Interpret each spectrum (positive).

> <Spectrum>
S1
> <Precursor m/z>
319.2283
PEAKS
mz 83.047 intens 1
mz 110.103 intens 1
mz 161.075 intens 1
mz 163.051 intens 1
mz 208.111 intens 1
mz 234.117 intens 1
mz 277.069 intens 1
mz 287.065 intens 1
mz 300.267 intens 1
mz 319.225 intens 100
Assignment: Best ion formula, uncertain: C20H31O3+. A better scan would help confirm this. RT = 5.6 min

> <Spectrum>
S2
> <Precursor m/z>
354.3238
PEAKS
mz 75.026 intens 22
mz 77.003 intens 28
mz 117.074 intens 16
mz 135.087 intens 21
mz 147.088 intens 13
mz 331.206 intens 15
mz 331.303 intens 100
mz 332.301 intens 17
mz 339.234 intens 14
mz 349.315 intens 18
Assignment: Unassigned. RT = 5.4 min

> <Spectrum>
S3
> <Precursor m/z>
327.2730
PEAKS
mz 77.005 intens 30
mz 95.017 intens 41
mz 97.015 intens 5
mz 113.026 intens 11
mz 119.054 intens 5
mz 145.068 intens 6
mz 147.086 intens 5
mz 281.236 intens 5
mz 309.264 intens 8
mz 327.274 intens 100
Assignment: Precursor loses H2O to 309.264. RT = 5.8 min

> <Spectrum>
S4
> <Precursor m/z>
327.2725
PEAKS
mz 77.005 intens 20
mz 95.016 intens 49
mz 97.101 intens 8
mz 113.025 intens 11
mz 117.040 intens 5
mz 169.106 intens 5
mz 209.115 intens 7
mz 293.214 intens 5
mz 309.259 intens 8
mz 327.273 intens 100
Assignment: Small ions: 97.101 C7H13+. RT = 5.5 min

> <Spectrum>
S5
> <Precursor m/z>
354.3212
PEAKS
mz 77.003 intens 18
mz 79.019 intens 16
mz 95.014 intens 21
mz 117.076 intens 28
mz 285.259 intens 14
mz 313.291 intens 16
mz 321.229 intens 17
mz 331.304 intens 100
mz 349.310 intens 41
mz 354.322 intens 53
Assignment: Small ions: 95.014 C5H3O2+, 79.019 C5H3O+. RT = 5.4 min

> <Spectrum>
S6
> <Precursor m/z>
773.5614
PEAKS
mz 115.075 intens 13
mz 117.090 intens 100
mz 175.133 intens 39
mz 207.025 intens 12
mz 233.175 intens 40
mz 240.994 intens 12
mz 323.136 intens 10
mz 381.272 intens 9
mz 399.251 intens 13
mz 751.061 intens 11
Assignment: Best ion formula, uncertain: C39H81O14+. RT = 5.7 min.
Peak formulas, by exact mass: 399.251 C25H35O4+ | 323.136 C13H23O9+ | 233.175 C12H25O4+ | 175.133 C9H19O3+ | 117.090 C6H13O2+ | 115.075 C6H11O2+
Candidates for C39H80O14 [M+H]+, with the chance of each: CC(O)COC(C)COC(C)COC(C)COC(C)COC(C)COC(C)COC(C)COC(C)COC(C)COC(C)COC(C)COC(C)CO (0.38) | none of these (0.62)

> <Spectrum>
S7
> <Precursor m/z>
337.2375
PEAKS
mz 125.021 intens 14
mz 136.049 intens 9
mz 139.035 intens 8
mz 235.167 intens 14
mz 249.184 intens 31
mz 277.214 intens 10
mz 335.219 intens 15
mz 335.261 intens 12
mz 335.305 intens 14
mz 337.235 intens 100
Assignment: Best ion formula, uncertain: C20H33O4+. RT = 5.8 min

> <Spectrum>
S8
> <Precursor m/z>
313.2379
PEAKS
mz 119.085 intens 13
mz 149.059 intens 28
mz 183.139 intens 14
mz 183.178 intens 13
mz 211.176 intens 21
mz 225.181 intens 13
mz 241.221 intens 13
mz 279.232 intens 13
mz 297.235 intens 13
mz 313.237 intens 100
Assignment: Best ion formula, uncertain: C18H33O4+. RT = 5.5 min

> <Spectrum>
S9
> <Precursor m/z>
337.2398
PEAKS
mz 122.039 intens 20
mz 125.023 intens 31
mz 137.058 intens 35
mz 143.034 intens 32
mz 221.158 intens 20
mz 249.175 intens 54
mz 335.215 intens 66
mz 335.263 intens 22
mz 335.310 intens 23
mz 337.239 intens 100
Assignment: Best ion formula, uncertain: C20H33O4+. A better scan would help confirm this. RT = 5.7 min

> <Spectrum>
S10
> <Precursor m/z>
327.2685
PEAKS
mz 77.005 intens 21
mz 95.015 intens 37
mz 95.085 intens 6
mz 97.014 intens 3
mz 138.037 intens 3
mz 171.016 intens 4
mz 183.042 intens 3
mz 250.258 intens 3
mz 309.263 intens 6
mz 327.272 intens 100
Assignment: Small ions: 95.085 C7H11+. RT = 5.8 min

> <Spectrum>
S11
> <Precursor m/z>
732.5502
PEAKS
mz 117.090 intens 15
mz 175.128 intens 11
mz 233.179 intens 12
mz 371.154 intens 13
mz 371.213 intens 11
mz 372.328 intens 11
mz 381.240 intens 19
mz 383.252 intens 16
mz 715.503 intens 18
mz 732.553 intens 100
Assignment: Best ion formula, uncertain: C40H79NO8P+. A better scan would help confirm this. RT = 5.5 min

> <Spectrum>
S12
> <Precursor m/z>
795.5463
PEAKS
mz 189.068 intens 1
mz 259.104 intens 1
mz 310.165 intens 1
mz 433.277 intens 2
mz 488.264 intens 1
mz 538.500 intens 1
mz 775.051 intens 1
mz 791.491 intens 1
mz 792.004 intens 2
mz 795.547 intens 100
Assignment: Ion formula C39H80NaO14+; adduct and structure open. Another ion of the same compound would help confirm this. RT = 5.7 min

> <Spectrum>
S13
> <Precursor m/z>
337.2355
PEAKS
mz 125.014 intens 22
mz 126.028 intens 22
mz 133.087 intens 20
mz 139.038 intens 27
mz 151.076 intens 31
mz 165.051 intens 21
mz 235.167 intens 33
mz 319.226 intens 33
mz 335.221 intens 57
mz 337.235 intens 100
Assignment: Ion formula C20H33O4+; adduct and structure open. A better scan would help confirm this. RT = 5.7 min

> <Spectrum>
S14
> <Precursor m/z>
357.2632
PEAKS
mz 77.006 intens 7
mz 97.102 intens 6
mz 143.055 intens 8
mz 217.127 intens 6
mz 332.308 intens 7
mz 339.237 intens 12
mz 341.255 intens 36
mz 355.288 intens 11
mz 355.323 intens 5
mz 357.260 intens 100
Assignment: Small ions: 97.102 C7H13+. RT = 5.5 min

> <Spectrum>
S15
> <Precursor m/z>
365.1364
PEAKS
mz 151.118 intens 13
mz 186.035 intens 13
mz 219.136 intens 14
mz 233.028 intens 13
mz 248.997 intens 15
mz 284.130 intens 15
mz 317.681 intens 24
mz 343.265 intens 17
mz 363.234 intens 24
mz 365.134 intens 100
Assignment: Ion formula C20H22NaO5+; adduct and structure open. Another ion of the same compound would help confirm this. Much of the strong signal is not assigned to this ion. RT = 5.8 min

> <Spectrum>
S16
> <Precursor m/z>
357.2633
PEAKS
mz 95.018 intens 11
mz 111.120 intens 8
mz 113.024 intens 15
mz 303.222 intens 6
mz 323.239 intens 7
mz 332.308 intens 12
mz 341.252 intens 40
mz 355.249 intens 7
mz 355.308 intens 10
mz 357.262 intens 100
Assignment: Small ions: 113.024 C5H5O3+. RT = 5.6 min

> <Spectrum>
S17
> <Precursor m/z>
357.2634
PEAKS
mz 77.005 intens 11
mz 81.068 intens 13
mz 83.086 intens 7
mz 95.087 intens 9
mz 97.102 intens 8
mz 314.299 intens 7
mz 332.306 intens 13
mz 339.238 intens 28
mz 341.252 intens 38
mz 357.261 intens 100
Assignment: Small ions: 97.102 C7H13+, 95.087 C7H11+, 83.086 C6H11+. RT = 5.5 min

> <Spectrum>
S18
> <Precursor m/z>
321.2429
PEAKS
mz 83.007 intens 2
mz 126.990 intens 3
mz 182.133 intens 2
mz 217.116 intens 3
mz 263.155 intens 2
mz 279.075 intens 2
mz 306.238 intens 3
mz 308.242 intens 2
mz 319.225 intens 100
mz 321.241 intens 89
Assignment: Best ion formula, uncertain: C20H33O3+. RT = 5.6 min

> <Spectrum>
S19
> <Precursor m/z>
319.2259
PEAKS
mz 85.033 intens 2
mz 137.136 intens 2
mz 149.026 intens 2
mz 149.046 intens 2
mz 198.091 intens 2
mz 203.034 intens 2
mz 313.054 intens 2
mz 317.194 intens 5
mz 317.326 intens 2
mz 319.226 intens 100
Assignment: Best ion formula, uncertain: C20H31O3+. A better scan would help confirm this. RT = 5.6 min

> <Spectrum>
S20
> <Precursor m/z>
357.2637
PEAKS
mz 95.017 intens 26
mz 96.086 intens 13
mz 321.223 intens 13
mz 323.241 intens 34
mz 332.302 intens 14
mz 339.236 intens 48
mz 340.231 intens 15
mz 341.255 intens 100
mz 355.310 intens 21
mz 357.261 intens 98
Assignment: Not annotated. RT = 5.5 min

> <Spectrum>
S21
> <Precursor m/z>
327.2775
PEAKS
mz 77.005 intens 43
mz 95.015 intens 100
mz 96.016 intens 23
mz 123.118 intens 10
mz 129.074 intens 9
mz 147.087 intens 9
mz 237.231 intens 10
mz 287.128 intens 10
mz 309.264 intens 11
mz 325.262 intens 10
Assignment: Small ions: 123.118 C9H15+. RT = 5.4 min

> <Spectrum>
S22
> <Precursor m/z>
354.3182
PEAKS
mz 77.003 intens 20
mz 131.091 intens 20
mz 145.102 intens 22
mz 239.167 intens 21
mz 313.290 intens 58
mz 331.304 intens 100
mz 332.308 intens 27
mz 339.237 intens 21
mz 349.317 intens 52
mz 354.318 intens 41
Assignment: Small ions: 145.102 C11H13+. RT = 5.5 min

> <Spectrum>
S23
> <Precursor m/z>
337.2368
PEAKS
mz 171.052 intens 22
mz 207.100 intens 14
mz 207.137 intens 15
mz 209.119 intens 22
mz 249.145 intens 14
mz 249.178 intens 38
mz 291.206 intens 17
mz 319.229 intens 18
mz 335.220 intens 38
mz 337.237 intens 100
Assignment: Ion formula C20H33O4+; adduct and structure open. RT = 5.7 min

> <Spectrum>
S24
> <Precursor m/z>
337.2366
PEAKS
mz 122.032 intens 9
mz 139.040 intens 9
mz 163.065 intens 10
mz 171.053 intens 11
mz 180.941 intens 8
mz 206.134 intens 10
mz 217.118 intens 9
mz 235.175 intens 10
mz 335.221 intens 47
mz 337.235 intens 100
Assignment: Best ion formula, uncertain: C20H33O4+. A better scan would help confirm this. RT = 5.5 min

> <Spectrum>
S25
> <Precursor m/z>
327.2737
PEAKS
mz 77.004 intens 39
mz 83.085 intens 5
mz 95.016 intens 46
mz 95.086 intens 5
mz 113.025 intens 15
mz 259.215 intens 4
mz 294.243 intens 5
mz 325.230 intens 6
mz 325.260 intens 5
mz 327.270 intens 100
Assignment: Small ions: 95.086 C7H11+, 83.085 C6H11+. RT = 5.8 min

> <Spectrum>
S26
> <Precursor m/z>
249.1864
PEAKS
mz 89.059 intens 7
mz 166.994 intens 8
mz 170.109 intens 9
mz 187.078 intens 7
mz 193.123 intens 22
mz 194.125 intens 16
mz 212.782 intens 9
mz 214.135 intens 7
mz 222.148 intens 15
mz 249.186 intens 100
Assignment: Best ion formula, uncertain: C16H25O2+. A better scan would help confirm this. RT = 5.8 min

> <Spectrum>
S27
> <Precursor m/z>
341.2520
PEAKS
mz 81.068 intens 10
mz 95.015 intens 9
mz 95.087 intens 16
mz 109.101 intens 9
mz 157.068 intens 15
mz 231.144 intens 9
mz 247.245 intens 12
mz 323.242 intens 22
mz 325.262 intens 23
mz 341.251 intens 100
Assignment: Precursor loses H2O to 323.242. RT = 5.6 min

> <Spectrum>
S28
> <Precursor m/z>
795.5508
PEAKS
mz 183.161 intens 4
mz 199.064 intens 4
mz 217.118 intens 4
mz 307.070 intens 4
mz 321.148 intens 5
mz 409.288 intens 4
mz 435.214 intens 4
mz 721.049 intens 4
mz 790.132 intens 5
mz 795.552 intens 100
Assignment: Best ion formula, uncertain: C39H80NaO14+. Another ion of the same compound would help confirm this. RT = 5.6 min

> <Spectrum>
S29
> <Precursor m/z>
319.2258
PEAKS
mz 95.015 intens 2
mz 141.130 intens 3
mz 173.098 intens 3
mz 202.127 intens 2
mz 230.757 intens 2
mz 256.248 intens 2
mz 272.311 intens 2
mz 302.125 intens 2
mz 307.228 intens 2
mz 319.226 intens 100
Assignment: Best ion formula, uncertain: C20H31O3+. A better scan would help confirm this. RT = 5.6 min

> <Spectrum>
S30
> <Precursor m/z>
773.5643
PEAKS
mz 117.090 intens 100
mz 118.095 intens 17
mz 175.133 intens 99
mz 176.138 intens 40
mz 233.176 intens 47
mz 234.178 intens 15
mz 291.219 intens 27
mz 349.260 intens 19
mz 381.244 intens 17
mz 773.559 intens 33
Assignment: [M+H]+ of C39H80O14; best candidate, uncertain: CC(O)COC(C)COC(C)COC(C)COC(C)COC(C)COC(C)COC(C)COC(C)COC(C)COC(C)COC(C)COC(C)CO. Class: Organooxygen compounds. RT = 5.7 min.
Peak formulas, by exact mass: 773.559 C39H81O14+ (precursor) | 381.244 C25H33O3+ | 349.260 C18H37O6+ | 233.176 C12H25O4+ | 175.133 C9H19O3+ | 117.090 C6H13O2+
Candidates for C39H80O14 [M+H]+, with the chance of each: CC(O)COC(C)COC(C)COC(C)COC(C)COC(C)COC(C)COC(C)COC(C)COC(C)COC(C)COC(C)COC(C)CO (0.65) | none of these (0.35)

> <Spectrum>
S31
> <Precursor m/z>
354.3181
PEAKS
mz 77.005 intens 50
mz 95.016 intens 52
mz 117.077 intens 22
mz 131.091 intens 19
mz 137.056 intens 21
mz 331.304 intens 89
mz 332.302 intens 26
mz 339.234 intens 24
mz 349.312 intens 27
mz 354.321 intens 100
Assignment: No confident match or formula. RT = 5.5 min

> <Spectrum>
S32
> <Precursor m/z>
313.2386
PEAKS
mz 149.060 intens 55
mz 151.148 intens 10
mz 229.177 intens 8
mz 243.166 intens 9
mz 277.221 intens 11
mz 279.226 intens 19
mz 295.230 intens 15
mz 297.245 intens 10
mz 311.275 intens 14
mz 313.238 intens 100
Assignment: Best ion formula, uncertain: C18H33O4+. A better scan would help confirm this. RT = 5.5 min

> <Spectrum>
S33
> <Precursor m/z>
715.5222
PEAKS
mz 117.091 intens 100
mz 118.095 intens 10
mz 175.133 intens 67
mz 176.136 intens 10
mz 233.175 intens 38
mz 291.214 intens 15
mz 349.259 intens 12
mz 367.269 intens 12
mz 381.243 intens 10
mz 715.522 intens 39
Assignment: [M+H]+ of C36H74O13; best candidate, uncertain: PPG (12), CC(O)COC(C)COC(C)COC(C)COC(C)COC(C)COC(C)COC(C)COC(C)COC(C)COC(C)COC(C)CO. Class: Organooxygen compounds. RT = 5.4 min.
Peak formulas, by exact mass: 715.522 C36H75O13+ (precursor) | 381.243 C25H33O3+ | 367.269 C18H39O7+ | 349.259 C18H37O6+ | 233.175 C12H25O4+ | 175.133 C9H19O3+ | 117.091 C6H13O2+
Candidates for C36H74O13 [M+H]+, with the chance of each: PPG (12), CC(O)COC(C)COC(C)COC(C)COC(C)COC(C)COC(C)COC(C)COC(C)COC(C)COC(C)COC(C)CO (0.70) | none of these (0.30)

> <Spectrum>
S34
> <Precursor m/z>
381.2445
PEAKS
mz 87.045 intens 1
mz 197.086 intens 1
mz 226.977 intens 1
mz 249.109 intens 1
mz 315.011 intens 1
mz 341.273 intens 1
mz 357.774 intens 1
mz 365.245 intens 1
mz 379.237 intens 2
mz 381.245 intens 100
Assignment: Small ions: 87.045 C4H7O2+. RT = 5.6 min

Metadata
MS platform: impact
Run type: blank
Method: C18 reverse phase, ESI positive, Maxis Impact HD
Study: Malawi Legume Study
